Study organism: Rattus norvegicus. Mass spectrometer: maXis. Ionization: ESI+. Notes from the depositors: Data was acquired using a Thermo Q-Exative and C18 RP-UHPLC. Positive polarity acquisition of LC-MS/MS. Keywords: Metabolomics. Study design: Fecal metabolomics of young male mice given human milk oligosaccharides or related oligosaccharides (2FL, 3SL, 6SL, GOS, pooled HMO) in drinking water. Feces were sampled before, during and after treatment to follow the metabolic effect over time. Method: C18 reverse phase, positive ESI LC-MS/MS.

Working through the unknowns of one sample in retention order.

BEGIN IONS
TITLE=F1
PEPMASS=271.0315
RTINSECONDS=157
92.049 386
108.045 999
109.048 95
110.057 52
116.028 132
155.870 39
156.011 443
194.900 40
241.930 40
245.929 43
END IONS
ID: [M+H]+ of C9H10N4O2S2; best candidate, uncertain: sulfamethizole, Cc1nnc(NS(=O)(=O)c2ccc(N)cc2)s1. Class: Benzene and substituted derivatives. This scan alone may not settle the call. (p = 0.54).
Peaks: 156.011 = C6H6NO2S+ (loss of C3H5N3S); 116.028 = C3H6N3S+ (loss of C6H5NO2S); 108.045 = C6H6NO+ (loss of C3H5N3OS2); 92.049 = C6H6N+ (loss of C3H5N3O2S2)
Possible structures for C9H10N4O2S2 [M+H]+ (probability): sulfamethizole, Cc1nnc(NS(=O)(=O)c2ccc(N)cc2)s1 0.54; not listed 0.46

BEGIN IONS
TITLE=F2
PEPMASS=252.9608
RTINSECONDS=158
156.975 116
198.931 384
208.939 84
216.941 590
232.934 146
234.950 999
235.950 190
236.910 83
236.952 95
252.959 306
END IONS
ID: Likely inorganic or metal-containing ion. This scan alone may not settle the call. (p = 0.72)

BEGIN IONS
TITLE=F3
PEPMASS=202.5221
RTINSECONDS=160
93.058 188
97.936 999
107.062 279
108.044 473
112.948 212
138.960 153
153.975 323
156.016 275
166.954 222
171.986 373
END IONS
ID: Unknown.
